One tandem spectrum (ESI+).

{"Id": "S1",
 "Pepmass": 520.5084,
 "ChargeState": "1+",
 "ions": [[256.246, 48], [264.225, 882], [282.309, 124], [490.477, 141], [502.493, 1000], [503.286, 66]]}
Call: Ion formula C34H66NO2+; adduct and structure open. This scan alone may not settle the call. Observed at 3001 s.

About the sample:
Organism: Homo sapiens
Mass spectrometer: LTQ Orbitrap Velos
Treatment: pandemic H1N1 influenza virus (Cal04)
Method: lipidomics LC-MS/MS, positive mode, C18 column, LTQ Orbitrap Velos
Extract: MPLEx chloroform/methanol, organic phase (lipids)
Time: 0 h
Material: cultured lung cells, lipid extract
Strain: Calu-3
Project: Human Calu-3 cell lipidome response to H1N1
